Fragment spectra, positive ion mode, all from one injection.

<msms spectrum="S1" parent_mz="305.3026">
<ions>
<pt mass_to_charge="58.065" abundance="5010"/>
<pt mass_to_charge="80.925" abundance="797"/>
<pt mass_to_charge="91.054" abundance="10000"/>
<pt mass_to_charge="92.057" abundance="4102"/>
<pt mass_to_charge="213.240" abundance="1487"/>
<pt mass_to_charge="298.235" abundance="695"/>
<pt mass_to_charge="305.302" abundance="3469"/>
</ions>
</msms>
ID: Benzododecinium, CCCCCCCCCCCC[N+](C)(C)Cc1ccccc1 or a close isomer (C21H38N, [M]+). Likely class: Benzene and substituted derivatives. The selected precursor is its M+1 isotope peak. Confidence 0.90. Retention time: 1137 s. CE 50.

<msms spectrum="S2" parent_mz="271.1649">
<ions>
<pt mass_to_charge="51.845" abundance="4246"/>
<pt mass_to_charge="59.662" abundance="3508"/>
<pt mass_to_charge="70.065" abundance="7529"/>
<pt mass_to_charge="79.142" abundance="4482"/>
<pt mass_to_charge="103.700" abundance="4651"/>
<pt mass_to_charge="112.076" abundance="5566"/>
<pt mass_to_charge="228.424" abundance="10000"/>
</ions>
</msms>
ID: Best ion formula, uncertain: C13H23N2O4+. Some main peaks are unassigned, so the spectrum may be mixed. Retention time: 1174 s. CE 50.

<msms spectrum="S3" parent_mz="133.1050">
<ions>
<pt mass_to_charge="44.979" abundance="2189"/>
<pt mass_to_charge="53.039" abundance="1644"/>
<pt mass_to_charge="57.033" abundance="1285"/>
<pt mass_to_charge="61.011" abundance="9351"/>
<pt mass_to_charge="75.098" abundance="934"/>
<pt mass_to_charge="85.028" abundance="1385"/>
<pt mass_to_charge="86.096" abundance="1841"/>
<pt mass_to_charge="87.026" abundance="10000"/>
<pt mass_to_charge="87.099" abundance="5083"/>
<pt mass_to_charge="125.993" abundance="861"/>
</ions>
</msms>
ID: The ion is C6H14NO2+. The selected precursor is its M+1 isotope peak. The spectrum may be mixed. Retention time: 1004 s. CE 50.

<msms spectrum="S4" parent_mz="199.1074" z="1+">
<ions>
<pt mass_to_charge="72.081" abundance="7080" annotation="C4H10N+ (loss of C5H5NO3)"/>
<pt mass_to_charge="74.096" abundance="10000" annotation="C4H12N+ (loss of C5H3NO3)"/>
<pt mass_to_charge="175.987" abundance="5757"/>
<pt mass_to_charge="197.074" abundance="6689"/>
</ions>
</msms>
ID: Best ion formula, uncertain: C9H15N2O3+. Confidence 0.71. The spectrum may be mixed. Retention time: 1194 s. CE 50.

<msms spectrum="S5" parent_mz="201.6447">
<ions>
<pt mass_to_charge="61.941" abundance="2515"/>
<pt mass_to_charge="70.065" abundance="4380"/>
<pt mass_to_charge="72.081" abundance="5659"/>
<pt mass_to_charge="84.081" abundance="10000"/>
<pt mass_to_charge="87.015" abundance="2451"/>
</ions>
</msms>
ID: Not annotated. Retention time: 992 s. CE 50.

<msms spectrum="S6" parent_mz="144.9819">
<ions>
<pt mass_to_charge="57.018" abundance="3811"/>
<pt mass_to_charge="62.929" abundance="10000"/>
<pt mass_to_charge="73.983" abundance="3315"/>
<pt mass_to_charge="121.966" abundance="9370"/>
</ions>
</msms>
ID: Likely inorganic or metal-containing ion. Confidence 0.65. Retention time: 1136 s. CE 50.

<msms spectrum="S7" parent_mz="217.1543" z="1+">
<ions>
<pt mass_to_charge="55.054" abundance="1973" annotation="C4H7+ (loss of C6H14N2O3)"/>
<pt mass_to_charge="70.065" abundance="2130" annotation="C4H8N+ (loss of C6H13NO3)"/>
<pt mass_to_charge="72.081" abundance="10000" annotation="C4H10N+ (loss of C6H11NO3)"/>
<pt mass_to_charge="158.748" abundance="1088"/>
</ions>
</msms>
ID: Ion C10H21N2O3+, likely [M+H]+ of C10H20N2O3; structure open. Likely class: Carboxylic acids and derivatives. Confidence 0.97. Retention time: 1129 s. CE 50.
Candidates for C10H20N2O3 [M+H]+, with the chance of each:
  0.15 Valylvaline, CC(C)C(N)C(=O)NC(C(=O)O)C(C)C
  0.85 not listed

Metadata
Instrument: Thermo Orbitrap Exploris 240
Run type: pooled QC
This injection: material: Bacterial cells
Dataset: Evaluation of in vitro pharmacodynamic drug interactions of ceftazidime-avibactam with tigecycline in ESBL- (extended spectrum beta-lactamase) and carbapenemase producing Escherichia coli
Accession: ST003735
